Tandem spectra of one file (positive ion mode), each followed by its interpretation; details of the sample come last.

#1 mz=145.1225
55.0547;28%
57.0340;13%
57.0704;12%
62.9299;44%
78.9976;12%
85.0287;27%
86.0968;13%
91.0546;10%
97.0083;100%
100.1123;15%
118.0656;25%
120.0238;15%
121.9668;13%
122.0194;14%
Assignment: Low-mass fragments fit 100.1123 C6H14N+, 86.0968 C5H12N+, 57.0704 C4H9+, 57.0340 C3H5O+, 55.0547 C4H7+. Retention time: 8.6 min.

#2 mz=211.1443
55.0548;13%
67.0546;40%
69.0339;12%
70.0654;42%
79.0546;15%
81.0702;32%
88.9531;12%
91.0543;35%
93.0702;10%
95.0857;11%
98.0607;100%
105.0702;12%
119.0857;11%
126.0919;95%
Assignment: Likely formula C11H18N2O2 ([M+H]+, ion C11H19N2O2+). Estimated probability 0.80. Retention time: 8.6 min.

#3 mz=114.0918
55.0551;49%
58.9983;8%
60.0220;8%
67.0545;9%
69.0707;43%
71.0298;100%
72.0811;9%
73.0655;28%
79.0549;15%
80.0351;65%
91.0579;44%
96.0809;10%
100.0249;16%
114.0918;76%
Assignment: Mass differences fit H2O + NH3 to 79.0549, CH3NO to 69.0707. Composition C6H12NO+; not identified further. Retention time: 8.5 min.

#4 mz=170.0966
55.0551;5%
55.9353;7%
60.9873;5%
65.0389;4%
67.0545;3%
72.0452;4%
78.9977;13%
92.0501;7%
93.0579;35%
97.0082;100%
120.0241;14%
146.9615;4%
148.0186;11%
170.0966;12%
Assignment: Composition C12H12N+; not identified further. Retention time: 8.4 min.

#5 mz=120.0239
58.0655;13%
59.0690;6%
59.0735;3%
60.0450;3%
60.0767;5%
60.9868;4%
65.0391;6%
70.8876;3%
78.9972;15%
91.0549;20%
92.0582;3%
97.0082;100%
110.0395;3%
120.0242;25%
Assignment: Unassigned. Retention time: 8.2 min.

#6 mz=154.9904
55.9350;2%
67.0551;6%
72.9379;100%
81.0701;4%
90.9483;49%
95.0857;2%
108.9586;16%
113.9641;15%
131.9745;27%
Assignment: Likely inorganic or metal-containing ion. Estimated probability 0.80. Retention time: 8.6 min.

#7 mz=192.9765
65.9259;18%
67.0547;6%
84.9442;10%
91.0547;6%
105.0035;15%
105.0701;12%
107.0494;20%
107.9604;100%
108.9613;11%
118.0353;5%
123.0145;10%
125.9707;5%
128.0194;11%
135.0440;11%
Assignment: No confident match or formula. Retention time: 8.4 min.

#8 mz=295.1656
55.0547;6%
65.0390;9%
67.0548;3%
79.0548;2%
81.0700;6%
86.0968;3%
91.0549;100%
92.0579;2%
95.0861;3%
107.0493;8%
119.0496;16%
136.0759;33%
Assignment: [M+H]+ of C15H22N2O4; probably H-Tyr-Leu-OH, CC(C)CC(NC(=O)C(N)Cc1ccc(O)cc1)C(=O)O or a near isomer. Estimated probability 0.83. Retention time: 8.4 min.
Structure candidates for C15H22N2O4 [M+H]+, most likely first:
- H-Tyr-Leu-OH, CC(C)CC(NC(=O)C(N)Cc1ccc(O)cc1)C(=O)O, p=18%
- other, p=82%

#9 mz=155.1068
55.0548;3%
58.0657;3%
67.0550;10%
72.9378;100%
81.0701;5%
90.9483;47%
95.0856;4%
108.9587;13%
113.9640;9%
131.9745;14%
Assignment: Likely formula C9H14O2 ([M+H]+, ion C9H15O2+). Some main peaks are unassigned, so the spectrum may be mixed. Retention time: 8.4 min.

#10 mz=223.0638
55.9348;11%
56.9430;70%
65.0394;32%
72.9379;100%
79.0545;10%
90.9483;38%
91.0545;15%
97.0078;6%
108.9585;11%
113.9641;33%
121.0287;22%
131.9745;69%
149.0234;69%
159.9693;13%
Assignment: Likely iron adduct ion: FeC8H15N4+. Estimated probability 0.82. Retention time: 8.5 min.

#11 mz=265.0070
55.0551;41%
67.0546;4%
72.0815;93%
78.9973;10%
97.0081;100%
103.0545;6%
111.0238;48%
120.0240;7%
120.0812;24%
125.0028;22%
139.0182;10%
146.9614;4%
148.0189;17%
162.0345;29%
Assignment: No confident match or formula. Retention time: 8.6 min.

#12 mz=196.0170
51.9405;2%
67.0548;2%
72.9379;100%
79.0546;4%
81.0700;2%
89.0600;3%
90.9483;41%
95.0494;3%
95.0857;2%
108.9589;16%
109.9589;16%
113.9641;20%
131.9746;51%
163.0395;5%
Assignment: Likely inorganic or metal-containing ion. Estimated probability 0.80. Retention time: 8.3 min.

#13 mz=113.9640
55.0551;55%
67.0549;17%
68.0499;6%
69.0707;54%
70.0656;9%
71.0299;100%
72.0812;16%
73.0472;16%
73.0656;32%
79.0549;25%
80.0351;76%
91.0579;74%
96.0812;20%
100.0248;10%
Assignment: Unassigned. Retention time: 8.3 min.

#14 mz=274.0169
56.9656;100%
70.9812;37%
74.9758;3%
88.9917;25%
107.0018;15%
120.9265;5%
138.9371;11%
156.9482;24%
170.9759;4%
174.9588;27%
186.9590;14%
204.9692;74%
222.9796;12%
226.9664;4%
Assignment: Likely inorganic or metal-containing ion. Estimated probability 0.80. Retention time: 8.5 min.

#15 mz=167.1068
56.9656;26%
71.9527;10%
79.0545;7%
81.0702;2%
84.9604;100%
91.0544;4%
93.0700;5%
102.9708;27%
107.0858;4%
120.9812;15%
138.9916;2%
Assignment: Best ion formula, uncertain: C10H15O2+. The call may need more than this one scan. Some main peaks are unassigned, so the spectrum may be mixed. Retention time: 8.5 min.

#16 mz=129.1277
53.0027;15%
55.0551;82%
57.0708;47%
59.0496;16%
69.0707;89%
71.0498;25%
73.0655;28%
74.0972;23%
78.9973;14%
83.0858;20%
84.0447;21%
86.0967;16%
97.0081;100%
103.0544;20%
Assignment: Mass differences fit C2H6O to 83.0858, C4H8 to 73.0655. Low-mass fragments fit 86.0967 C5H12N+, 83.0858 C6H11+, 71.0498 C4H7O+, 59.0496 C3H7O+. Retention time: 8.2 min.

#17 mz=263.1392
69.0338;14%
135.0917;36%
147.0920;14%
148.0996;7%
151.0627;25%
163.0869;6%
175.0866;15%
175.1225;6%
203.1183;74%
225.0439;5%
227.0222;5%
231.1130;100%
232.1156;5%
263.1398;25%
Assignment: Mass differences fit CH4O to 231.1130, C2H4O2 to 203.1183. Likely formula C14H18N2O3 ([M+H]+, ion C14H19N2O3+). Estimated probability 0.74. Retention time: 8.3 min.

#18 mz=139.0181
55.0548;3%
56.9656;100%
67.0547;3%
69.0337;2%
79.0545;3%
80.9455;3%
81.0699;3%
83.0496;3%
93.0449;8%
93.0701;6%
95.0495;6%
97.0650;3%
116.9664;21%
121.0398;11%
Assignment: Low-mass fragments fit 93.0449 C5H5N2+. Retention time: 8.3 min.

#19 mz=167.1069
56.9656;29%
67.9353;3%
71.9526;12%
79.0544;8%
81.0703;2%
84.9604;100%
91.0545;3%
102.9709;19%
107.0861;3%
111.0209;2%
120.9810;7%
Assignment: Best ion formula, uncertain: C10H15O2+. The call may need more than this one scan. Some main peaks are unassigned, so the spectrum may be mixed. Retention time: 8.2 min.

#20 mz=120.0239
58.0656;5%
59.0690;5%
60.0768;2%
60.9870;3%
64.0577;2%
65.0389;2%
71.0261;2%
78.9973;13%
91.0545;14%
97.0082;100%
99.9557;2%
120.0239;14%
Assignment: Not annotated. Retention time: 8.5 min.

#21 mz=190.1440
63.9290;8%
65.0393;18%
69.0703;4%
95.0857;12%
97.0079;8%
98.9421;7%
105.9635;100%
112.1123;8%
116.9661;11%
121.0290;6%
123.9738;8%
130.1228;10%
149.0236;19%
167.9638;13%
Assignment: Mass differences fit C2H4O2 to 130.1228. Best ion formula, uncertain: C9H20NO3+. Some main peaks are unassigned, so the spectrum may be mixed. Retention time: 8.1 min.

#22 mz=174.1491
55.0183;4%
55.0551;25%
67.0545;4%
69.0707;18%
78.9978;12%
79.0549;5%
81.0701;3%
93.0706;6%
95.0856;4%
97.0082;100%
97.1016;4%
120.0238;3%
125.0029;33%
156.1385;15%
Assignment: Mass differences fit H2O to 156.1385. Composition C9H20NO2+; not identified further. Some main peaks are unassigned, so the spectrum may be mixed. Retention time: 8.5 min.

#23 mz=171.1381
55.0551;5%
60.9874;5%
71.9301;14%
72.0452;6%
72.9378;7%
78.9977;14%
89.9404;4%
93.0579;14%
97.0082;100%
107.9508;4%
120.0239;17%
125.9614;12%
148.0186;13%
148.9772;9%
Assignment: Likely formula C10H18O2 ([M+H]+, ion C10H19O2+). Some main peaks are unassigned, so the spectrum may be mixed. Retention time: 8.4 min.

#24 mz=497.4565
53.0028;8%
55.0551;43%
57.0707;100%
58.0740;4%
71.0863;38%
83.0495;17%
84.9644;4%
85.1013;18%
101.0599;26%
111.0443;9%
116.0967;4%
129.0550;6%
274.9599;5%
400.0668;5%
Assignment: Best ion formula, uncertain: C31H61O4+. Estimated probability 0.81. Retention time: 8.6 min.

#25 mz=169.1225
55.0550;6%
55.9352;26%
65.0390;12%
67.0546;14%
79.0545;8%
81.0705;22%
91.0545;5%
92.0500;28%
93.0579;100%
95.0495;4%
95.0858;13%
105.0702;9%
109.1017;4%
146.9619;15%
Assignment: Likely formula C10H16O2 ([M+H]+, ion C10H17O2+). Some main peaks are unassigned, so the spectrum may be mixed. Retention time: 8.4 min.

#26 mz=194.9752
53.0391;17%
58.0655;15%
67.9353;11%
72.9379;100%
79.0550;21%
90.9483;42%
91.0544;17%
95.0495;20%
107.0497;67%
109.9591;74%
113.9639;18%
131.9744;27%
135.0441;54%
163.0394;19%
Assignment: Unknown. Retention time: 8.5 min.

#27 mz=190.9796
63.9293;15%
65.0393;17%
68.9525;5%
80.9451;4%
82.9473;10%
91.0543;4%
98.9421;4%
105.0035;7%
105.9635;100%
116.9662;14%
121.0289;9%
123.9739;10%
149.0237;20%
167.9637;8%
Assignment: Likely calcium adduct ion: CaC3H7N2O3S+. Estimated probability 0.53. Retention time: 8.5 min.

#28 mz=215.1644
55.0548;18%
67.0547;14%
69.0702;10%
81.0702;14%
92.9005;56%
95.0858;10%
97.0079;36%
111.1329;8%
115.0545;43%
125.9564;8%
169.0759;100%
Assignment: Composition C12H23O3+; not identified further. This scan alone may not settle the call. Some main peaks are unassigned, so the spectrum may be mixed. Retention time: 8.5 min.

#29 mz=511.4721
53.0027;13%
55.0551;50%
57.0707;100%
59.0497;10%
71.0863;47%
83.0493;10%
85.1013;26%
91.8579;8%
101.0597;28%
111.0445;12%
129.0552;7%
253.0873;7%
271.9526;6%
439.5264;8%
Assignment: Best ion formula, uncertain: C32H63O4+. Estimated probability 0.75. Retention time: 8.6 min.

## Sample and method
Acquired on: Thermo-Fisher Q-Orbitrap MS/MS
Study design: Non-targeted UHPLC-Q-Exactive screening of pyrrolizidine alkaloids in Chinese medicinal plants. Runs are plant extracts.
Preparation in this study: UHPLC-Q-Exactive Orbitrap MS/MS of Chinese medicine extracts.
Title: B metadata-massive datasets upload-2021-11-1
